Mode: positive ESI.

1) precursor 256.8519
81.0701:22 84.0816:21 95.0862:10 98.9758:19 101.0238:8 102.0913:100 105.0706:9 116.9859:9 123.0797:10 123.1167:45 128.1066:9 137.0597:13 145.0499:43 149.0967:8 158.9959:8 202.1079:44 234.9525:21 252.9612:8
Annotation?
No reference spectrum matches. No confident formula. RT = 2.7 min

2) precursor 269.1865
109.0652:9[C7H9O+ (loss of C7H16N2O2)] 121.0763:9[C7H9N2+ (loss of C7H16O3)] 122.0835:25 123.0832:8 135.0914:9[C8H11N2+ (loss of C6H14O3)] 177.1412:10 205.1703:24[C13H21N2+ (loss of CH2O2 + H2O)] 206.1673:11 222.1514:8[C13H20NO2+ (loss of CH5NO)] 231.1503:9 233.1649:100[C14H21N2O+ (loss of 2 H2O)] 234.1662:17 249.1585:18 251.1762:68[C14H23N2O2+ (loss of H2O)] 252.1766:16 267.1187:14 267.1609:15 269.1873:65[C14H25N2O3+ (precursor)]
Which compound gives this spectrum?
Tentative composition C14H25N2O3+. Confidence 0.60. RT = 2.8 min

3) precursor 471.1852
181.0497:3[C9H9O4+] 185.0418:5[C6H10NaO5+] 201.0369:3[C6H10NaO6+] 219.0641:2 232.0718:6 233.0760:3 234.0868:27 235.0923:5 243.0851:2 259.0791:8 261.1103:4[C13H18NaO4+] 277.1069:4[C13H18NaO5+ (loss of C7H14O6)] 283.1510:6 440.1659:3 441.1735:5[C19H30NaO10+ (loss of CH2O)] 469.1702:13 469.2436:3 471.1858:100[C20H32NaO11+ (precursor)]
Best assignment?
C20H32NaO11+; most likely C20H32O11 as [M+Na]+. No structure assigned. A better scan would help confirm this. Confidence 0.87. RT = 2.8 min.
Structure candidates for C20H32O11 [M+Na]+, most likely first: COc1cc(CCCO)cc(OC)c1OC(CO)COC1OC(CO)C(O)C(O)C1O (in silico), p=0.10; COc1cc(OC(CO)COC2OC(CO)C(O)C(O)C2O)c(OC)cc1CCCO, p=0.03; not listed, p=0.87

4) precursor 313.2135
98.9747:9 105.0341:28[C7H5O+] 149.0600:69[C9H9O2+ (loss of C7H20N2O2)] 167.0706:9[C9H11O3+ (loss of C7H18N2O)] 177.1395:45[C11H17N2+ (loss of C5H12O4)] 181.0503:55 205.1347:36 223.1451:58[C12H19N2O2+ (loss of C4H10O2)] 224.1515:23 259.1815:11[C16H23N2O+ (loss of 3 H2O)] 277.1920:96[C16H25N2O2+ (loss of 2 H2O)] 278.1935:16 295.2027:100[C16H27N2O3+ (loss of H2O)] 296.2064:13 297.1821:9[C15H25N2O4+ (loss of CH4)] 311.1487:20 311.1981:9 313.2125:39[C16H29N2O4+ (precursor)]
What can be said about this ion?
Tentative composition C16H29N2O4+. Confidence 0.66. RT = 2.8 min.
Structure candidates for C16H28N2O4 [M+H]+, most likely first: 3-[3,5,6-tris(3-hydroxypropyl)pyrazin-2-yl]propan-1-ol, OCCCc1nc(CCCO)c(CCCO)nc1CCCO, p=0.24; 2-[5-(3,4-dihydroxyhexan-2-yl)pyrazin-2-yl]hexane-3,4-diol, CCC(O)C(O)C(C)c1cnc(C(C)C(O)C(O)CC)cn1, p=0.16; 3-[3,5,6-tris(3-hydroxypropyl)pyridazin-4-yl]propan-1-ol, OCCCc1nnc(CCCO)c(CCCO)c1CCCO, p=0.05; 1-[3,5,6-tris(1-hydroxypropyl)pyridazin-4-yl]propan-1-ol, CCC(O)c1nnc(C(O)CC)c(C(O)CC)c1C(O)CC, p=0.05; not listed, p=0.50

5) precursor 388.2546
89.0598:83[C4H9O2+ from *CCOCCO] 90.0639:4 125.0965:5[C8H13O+] 133.0858:100[C6H13O3+ from *CCOCCOCCO] 134.0908:5 149.0964:4[C10H13O+] 177.1129:34[C8H17O4+ from *CCOCCOCCOCCO] 181.0490:8[C9H9O4+] 209.1528:4[C13H21O2+ (loss of C3H17NO7)] 221.1394:5 371.2283:16[C16H35O9+ (loss of NH3)]
What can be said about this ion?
[M+NH4]+ of C16H34O9, probably Octaethylene glycol, OCCOCCOCCOCCOCCOCCOCCOCCO. Class: Organooxygen compounds. Confidence 0.87. RT = 2.8 min.
Structure candidates for C16H34O9 [M+NH4]+, most likely first: Octaethylene glycol, OCCOCCOCCOCCOCCOCCOCCOCCO, p=0.87; not listed, p=0.13

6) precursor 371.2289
89.0598:100[C4H9O2+] 109.0643:10[C7H9O+] 133.0861:82[C6H13O3+] 134.0935:11 135.0805:10[C9H11O+] 137.0627:10 177.1160:14 181.0521:11 211.1435:8 215.0571:10 244.0802:10 287.0816:9 292.0979:12 351.1938:11 353.2087:12 369.1582:22 369.1898:57 369.3018:8
Best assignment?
[M+H]+ of C16H34O9; best candidate, uncertain: Octaethylene glycol, OCCOCCOCCOCCOCCOCCOCCOCCO. A better scan would help confirm this. Confidence 0.64. RT = 2.8 min.
Structure candidates for C16H34O9 [M+H]+, most likely first: Octaethylene glycol, OCCOCCOCCOCCOCCOCCOCCOCCO, p=0.64; not listed, p=0.36

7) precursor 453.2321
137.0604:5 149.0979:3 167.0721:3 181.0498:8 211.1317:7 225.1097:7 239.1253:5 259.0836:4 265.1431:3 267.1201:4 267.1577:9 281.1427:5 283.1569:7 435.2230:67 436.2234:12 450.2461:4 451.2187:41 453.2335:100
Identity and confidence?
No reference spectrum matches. Candidate ion formulas, none certain: C25H30FN4O3+ (96% of fragment height). Neutral losses: H2O to 435.2230. RT = 2.9 min

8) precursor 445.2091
87.0445:10[C4H7O2+] 102.0908:17 111.0443:11[C6H7O2+] 159.0791:17[C11H11O+] 159.1169:14[C12H15+] 175.0749:14[C11H11O2+] 181.0502:19[C9H9O4+] 181.1230:10[C11H17O2+] 187.1116:11[C13H15O+] 193.0862:28[C11H13O3+] 217.1216:12[C14H17O2+] 233.0787:26[C13H13O4+] 247.1326:22[C15H19O3+ (loss of C6H14O7)] 265.1447:100[C15H21O4+ (loss of C6H12O6)] 266.1477:18 285.1336:17[C14H21O6+ (loss of C7H12O4)] 442.2547:12 443.2368:16
Annotation?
[M+H]+ of C21H32O10; a weak lead is dihydrophaseic acid 4-O-glucoside, CC(C=CC1(O)C2(C)COC1(C)CC(OC1OC(CO)C(O)C(O)C1O)C2)=CC(=O)O or something close to it. Confidence 0.60. RT = 2.9 min.
Structure candidates for C21H32O10 [M+H]+, most likely first: dihydrophaseic acid 4-O-glucoside, CC(C=CC1(O)C2(C)COC1(C)CC(OC1OC(CO)C(O)C(O)C1O)C2)=CC(=O)O, p=0.60; not listed, p=0.40

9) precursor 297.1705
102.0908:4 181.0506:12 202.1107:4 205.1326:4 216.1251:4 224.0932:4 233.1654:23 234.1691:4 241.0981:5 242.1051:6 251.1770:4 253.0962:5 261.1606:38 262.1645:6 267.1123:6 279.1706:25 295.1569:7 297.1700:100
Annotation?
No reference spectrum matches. No confident formula. RT = 2.9 min

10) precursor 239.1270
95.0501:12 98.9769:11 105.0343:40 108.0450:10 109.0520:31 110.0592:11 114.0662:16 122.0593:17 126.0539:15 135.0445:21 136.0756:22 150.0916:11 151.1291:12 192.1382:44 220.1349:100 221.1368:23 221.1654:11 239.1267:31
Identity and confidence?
Tentative composition C13H19O4+. A better scan would help confirm this. Some main peaks are unassigned, so the spectrum may be mixed. RT = 2.9 min

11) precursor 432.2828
87.0448:7[C4H7O2+] 89.0599:76[C4H9O2+ from *CCOCCO] 107.0498:4[C7H7O+] 133.0865:100[C6H13O3+ from *CCOCCOCCO] 134.0908:6 155.0703:5[C8H11O3+] 177.1128:37[C8H17O4+ from *CCOCCOCCOCCO] 183.0659:6[C9H11O4+] 193.0870:8[C11H13O3+] 221.1397:7[C10H21O5+ from *CCOCCOCCOCCOCCO] 231.0556:8 249.0652:8 371.2292:4[C16H35O9+ from *OCCOCCOCCOCCOCCOCCOCCOCCO] 415.2564:18[C18H39O10+ (loss of NH3)]
What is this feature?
[M+NH4]+ of C18H38O10, probably Nonaethylene glycol, OCCOCCOCCOCCOCCOCCOCCOCCOCCO. Class: Organooxygen compounds. Confidence 0.85. RT = 2.9 min.
Structure candidates for C18H38O10 [M+NH4]+, most likely first: Nonaethylene glycol, OCCOCCOCCOCCOCCOCCOCCOCCOCCO, p=0.85; not listed, p=0.15

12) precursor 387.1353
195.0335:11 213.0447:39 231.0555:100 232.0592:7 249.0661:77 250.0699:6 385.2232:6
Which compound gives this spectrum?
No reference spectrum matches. Candidate ion formulas, none certain: C20H20FN2O5+ (90% of fragment height). RT = 3.0 min

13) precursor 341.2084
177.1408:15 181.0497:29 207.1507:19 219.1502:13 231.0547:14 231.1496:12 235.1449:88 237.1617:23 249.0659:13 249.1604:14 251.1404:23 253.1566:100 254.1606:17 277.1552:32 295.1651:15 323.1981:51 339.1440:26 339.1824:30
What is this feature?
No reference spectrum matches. Candidate ion formulas, none certain: C17H29N2O5+ (82% of fragment height). The first would be C17H28N2O5 as [M+H]+. If C17H29N2O5+: fragments: 323.1981 C17H27N2O4+, 295.1651 C15H23N2O4+, 277.1552 C15H21N2O3+, 253.1566 C13H21N2O3+, 251.1404 C13H19N2O3+, 249.1604 C14H21N2O2+, 237.1617 C13H21N2O2+, 235.1449 C13H19N2O2+, 231.1496 C14H19N2O+, 219.1502 C13H19N2O+, 207.1507 C12H19N2O+, 181.0497 C9H9O4+, 177.1408 C11H17N2+. Neutral losses: H2O to 323.1981, C2H6O to 295.1651. RT = 3.0 min

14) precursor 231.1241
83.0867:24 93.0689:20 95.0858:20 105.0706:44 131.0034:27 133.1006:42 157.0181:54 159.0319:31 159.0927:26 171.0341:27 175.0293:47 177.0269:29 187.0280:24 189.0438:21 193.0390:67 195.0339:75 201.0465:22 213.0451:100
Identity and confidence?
Tentative composition C11H19O5+. A better scan would help confirm this. Some main peaks are unassigned, so the spectrum may be mixed. RT = 3.0 min

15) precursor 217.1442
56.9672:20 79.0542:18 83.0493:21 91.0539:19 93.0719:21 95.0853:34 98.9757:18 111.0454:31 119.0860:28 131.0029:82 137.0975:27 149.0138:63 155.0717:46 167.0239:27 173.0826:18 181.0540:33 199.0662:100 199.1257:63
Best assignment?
Tentative composition C11H21O4+. RT = 3.0 min

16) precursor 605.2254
167.0712:3[C9H11O3+] 219.1029:1[C13H15O3+] 249.1140:21[C14H17O4+] 250.1182:6 251.1214:3 291.1245:1[C16H19O5+] 320.1055:2 397.1300:1 477.1469:1 495.1581:6 496.1627:2 521.1917:2 521.6921:2 537.1701:1 590.1995:2 602.2189:2 602.7180:2 605.2256:100[C28H38NaO13+ (precursor)]
What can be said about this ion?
[M+Na]+ of C28H38O13; probably Lyoniresinol 9'-glucoside, COc1cc(C2c3c(cc(OC)c(O)c3OC)CC(CO)C2COC2OC(CO)C(O)C(O)C2O)cc(OC)c1O or a near isomer. Confidence 0.81. RT = 3.1 min.
Structure candidates for C28H38O13 [M+Na]+, most likely first: Lyoniresinol 9'-glucoside, COc1cc(C2c3c(cc(OC)c(O)c3OC)CC(CO)C2COC2OC(CO)C(O)C(O)C2O)cc(OC)c1O, p=0.45; Lyoniresinol 9-glucoside, COc1cc(C2c3c(cc(OC)c(O)c3OC)CC(COC3OC(CO)C(O)C(O)C3O)C2CO)cc(OC)c1O, p=0.12; COc1cc(C2c3c(cc(OC)c(OC)c3O)CC(CO)C2COC2OC(CO)C(O)C(O)C2O)cc(OC)c1O, p=0.10; COc1cc(C2c3cc(OC)c(OC4OC(CO)C(O)C(O)C4O)c(OC)c3CC(CO)C2CO)cc(OC)c1O, p=0.07; COc1cc(C2c3cc(OC)c(O)c(OC)c3CC(CO)C2COC2OC(CO)C(O)C(O)C2O)cc(OC)c1O, p=0.07; not listed, p=0.19

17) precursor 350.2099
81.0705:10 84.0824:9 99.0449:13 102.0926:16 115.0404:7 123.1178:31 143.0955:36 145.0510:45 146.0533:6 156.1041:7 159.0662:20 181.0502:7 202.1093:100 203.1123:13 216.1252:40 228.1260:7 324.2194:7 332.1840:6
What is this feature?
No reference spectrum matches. No confident formula. Small ions: 123.1178 C9H15+, 84.0824 C5H10N+, 81.0705 C6H9+. RT = 3.2 min

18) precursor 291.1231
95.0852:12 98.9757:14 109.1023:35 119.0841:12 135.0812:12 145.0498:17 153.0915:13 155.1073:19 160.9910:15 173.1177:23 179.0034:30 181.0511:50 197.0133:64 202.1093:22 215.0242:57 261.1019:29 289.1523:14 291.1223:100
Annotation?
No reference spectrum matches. No confident formula. Small ions: 109.1023 C8H13+. RT = 3.2 min

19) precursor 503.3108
89.0608:100[C4H9O2+ from *CCOCCO] 99.0436:22[C5H7O2+] 133.0865:95[C6H13O3+ from *CCOCCOCCO] 177.1133:25[C8H17O4+ from *CCOCCOCCOCCO] 181.0516:40[C9H9O4+] 247.0898:31 251.1279:25[C14H19O4+] 257.0756:20 261.1100:50[C15H17O4+] 265.1071:51[C14H17O5+] 265.1440:69[C15H21O4+] 267.1635:23 275.0867:67 277.1056:32 283.1552:31 285.1377:21 500.2020:40 501.2616:36
What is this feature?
[M+H]+ of C22H46O12, probably undecaethylene glycol, OCCOCCOCCOCCOCCOCCOCCOCCOCCOCCOCCO. Class: Organooxygen compounds. A better scan would help confirm this. Confidence 0.79. RT = 3.2 min.
Structure candidates for C22H46O12 [M+H]+, most likely first: undecaethylene glycol, OCCOCCOCCOCCOCCOCCOCCOCCOCCOCCOCCO, p=0.79; not listed, p=0.21

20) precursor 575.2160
167.0710:1[C9H11O3+] 181.0527:1 249.1146:14[C14H17O4+] 250.1177:5 251.1222:3 275.0847:1 291.1215:1 293.1407:1[C16H21O5+] 307.1550:2 337.1077:1 363.1338:1 440.1656:1 443.1731:1 477.1478:1 495.1596:5 496.1612:1 560.1947:1 575.2169:100[C27H36NaO12+ (precursor)]
Which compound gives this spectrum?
[M+Na]+ of C27H36O12; probably Lyoniside, COc1cc(C2c3c(cc(OC)c(O)c3OC)CC(CO)C2COC2OCC(O)C(O)C2O)cc(OC)c1O or a near isomer. Confidence 0.79. RT = 3.2 min.
Structure candidates for C27H36O12 [M+Na]+, most likely first: Lyoniside, COc1cc(C2c3c(cc(OC)c(O)c3OC)CC(CO)C2COC2OCC(O)C(O)C2O)cc(OC)c1O, p=0.25; COc1cc(C2c3c(cc(OC)c(OC4OCC(O)C(O)C4O)c3OC)CC(CO)C2CO)cc(OC)c1O, p=0.05; not listed, p=0.70

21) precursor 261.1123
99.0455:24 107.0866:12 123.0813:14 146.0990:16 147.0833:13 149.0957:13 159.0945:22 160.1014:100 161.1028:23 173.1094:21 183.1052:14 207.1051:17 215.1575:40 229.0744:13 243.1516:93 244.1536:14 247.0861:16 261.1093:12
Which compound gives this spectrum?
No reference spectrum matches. No confident formula. Small ions: 107.0866 C8H11+. RT = 3.2 min

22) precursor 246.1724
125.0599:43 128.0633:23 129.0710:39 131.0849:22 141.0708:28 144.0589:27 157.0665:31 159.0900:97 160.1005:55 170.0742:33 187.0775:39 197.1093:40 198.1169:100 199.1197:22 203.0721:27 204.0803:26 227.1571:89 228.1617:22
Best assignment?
Tentative composition C12H24NO4+. A better scan would help confirm this. Some main peaks are unassigned, so the spectrum may be mixed. RT = 3.3 min

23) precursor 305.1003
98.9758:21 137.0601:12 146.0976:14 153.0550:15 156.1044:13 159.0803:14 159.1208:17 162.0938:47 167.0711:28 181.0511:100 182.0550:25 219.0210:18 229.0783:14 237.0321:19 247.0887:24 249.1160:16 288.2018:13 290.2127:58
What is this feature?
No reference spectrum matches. No confident formula. RT = 3.3 min

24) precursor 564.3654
89.0608:41[C4H9O2+] 133.0867:51[C6H13O3+] 177.1143:22 181.0508:7[C9H9O4+] 249.1153:22 263.0829:8 267.1599:100[C15H23O4+] 268.1629:13 287.1179:9 301.1015:11 307.1562:14[C17H23O5+] 319.1115:24 321.1349:19 321.1680:7 323.1505:49 547.3361:9[C24H51O13+ (loss of NH3)] 561.1672:18 562.1660:10
What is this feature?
Composition C24H54NO13+; not identified further. Class: Organooxygen compounds. A better scan would help confirm this. Confidence 0.92. RT = 3.3 min

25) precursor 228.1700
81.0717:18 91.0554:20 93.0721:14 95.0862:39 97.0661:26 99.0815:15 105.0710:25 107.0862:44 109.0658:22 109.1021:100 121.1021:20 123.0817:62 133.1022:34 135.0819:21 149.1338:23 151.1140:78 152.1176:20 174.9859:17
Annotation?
C13H23O3+; most likely C13H22O3 as [M+H]+. No structure assigned. What was isolated is the M+1 isotope of that ion. Confidence 0.74. RT = 3.3 min

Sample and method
Organism or sample type: Homo sapiens
Mass spectrometer: impact
Preparation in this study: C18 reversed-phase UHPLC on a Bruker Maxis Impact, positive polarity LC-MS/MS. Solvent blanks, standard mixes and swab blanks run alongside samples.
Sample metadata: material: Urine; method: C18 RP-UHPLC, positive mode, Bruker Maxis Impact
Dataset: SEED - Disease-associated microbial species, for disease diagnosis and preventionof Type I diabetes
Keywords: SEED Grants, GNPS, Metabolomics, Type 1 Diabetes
